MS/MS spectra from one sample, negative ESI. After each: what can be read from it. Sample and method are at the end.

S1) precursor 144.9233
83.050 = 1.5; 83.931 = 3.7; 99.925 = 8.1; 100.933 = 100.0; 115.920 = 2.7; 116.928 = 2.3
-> Likely inorganic or metal-containing ion. Retention 5.9 min. CE 35.

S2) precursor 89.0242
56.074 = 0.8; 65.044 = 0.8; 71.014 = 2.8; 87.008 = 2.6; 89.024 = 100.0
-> C3H5O3-; most likely C3H6O3 as [M-H]-. No structure assigned. Retention 5.9 min. CE 35.

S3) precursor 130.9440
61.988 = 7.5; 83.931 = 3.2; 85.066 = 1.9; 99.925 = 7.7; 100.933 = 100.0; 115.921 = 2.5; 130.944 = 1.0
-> Likely inorganic or metal-containing ion. Retention 5.9 min. CE 35.

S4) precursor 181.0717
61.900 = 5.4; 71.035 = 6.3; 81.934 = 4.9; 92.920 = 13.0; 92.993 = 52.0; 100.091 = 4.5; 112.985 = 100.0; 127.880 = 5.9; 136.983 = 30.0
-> Ion formula probably C6H13O6-. Some main peaks are unassigned, so the spectrum may be mixed. Retention 5.9 min. CE 35.

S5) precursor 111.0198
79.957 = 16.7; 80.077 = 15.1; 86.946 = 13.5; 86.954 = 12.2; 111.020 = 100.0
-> Likely inorganic or metal-containing ion. Retention 5.9 min. CE 35.

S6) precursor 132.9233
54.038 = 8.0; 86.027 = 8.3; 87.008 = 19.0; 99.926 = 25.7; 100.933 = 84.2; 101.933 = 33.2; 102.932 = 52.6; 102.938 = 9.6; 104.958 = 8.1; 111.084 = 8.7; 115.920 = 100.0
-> Likely inorganic or metal-containing ion. Retention 5.9 min. CE 35.

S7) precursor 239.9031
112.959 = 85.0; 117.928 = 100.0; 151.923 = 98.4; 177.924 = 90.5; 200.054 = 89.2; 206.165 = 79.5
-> Likely inorganic or metal-containing ion. Retention 5.9 min. CE 35.

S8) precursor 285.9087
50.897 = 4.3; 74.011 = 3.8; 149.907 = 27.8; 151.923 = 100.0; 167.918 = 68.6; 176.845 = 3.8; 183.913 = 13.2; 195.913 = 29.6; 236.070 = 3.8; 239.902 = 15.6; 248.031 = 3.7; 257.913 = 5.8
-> Likely inorganic or metal-containing ion. Retention 5.9 min. CE 35.

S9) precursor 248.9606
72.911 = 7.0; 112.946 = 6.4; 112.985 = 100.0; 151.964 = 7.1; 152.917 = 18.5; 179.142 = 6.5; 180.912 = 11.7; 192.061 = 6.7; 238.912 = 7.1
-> Likely inorganic or metal-containing ion. A better scan would help confirm this. Retention 5.9 min. CE 35.

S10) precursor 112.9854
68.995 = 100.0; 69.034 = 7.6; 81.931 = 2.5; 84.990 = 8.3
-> Likely Trifluoroacetic acid, O=C(O)C(F)(F)F (C2HF3O2, [M-H]-). Class: Carboxylic acids and derivatives. Retention 5.9 min. CE 35.
Assigned peaks: 84.990: CF3O- loss of CO; 68.995: CF3- loss of CO2
Ranked candidates for C2HF3O2 [M-H]-: Trifluoroacetic acid, O=C(O)C(F)(F)F (0.81); something else (0.19)

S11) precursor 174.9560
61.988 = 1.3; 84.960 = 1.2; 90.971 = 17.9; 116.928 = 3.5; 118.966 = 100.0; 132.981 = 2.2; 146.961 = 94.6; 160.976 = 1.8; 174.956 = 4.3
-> Probably not a sample metabolite as such: calcium adduct ion, CaC3H3O6-. Retention 5.9 min. CE 35.

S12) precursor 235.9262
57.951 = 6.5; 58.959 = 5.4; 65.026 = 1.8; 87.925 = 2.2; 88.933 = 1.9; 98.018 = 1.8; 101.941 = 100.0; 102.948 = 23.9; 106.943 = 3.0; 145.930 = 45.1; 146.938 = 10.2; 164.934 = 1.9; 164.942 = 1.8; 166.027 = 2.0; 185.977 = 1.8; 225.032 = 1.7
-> Likely inorganic or metal-containing ion. Retention 5.9 min. CE 35.

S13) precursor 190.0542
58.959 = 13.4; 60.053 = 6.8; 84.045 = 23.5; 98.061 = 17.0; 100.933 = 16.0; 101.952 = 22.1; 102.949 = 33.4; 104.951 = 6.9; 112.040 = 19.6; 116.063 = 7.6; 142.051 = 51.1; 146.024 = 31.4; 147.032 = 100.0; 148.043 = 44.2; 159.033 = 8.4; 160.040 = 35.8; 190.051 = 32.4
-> Ion formula probably C7H12NO3S-. Retention 5.9 min. CE 35.

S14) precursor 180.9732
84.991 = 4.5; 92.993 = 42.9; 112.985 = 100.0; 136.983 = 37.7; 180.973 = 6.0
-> Likely Trifluoroacetic acid, O=C(O)C(F)(F)F (C2HF3O2, [M-H+HCOONa]-). Class: Carboxylic acids and derivatives. This ion alone may not settle the call. The spectrum may be mixed. Retention 5.9 min. CE 35.
Assigned peaks: 180.973: precursor; 136.983: C2HF3NaO2- loss of CO2; 112.985: C2F3O2- loss of CHNaO2; 84.991: CF3O- loss of C2HNaO3

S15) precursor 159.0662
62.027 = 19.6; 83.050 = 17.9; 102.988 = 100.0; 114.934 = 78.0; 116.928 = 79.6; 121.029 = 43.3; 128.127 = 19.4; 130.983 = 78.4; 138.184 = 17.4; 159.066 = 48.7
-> Ion formula probably C7H11O4-. A better scan would help confirm this. Some main peaks are unassigned, so the spectrum may be mixed. Retention 5.9 min. CE 35.

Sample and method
Organism or sample type: Homo sapiens
MS platform: Thermo Fusion Tribrid Orbitrap
Clinical group: ulcerative colitis
Material: colon biopsy
Treatment: before FMT-AID
Run details: factor: Pre-FMT; sample source: Biopsy; chromatography: Reversed phase; ACQUITY UPLC CSH C18 (100 x 1 mm, 1.7 um)
Dataset: Assessment of the effects of Faecal microbiota transplantation with anti-inflammatory diet (FMT-AID) on mucosal metabolome in patients with ulcerative colitis.
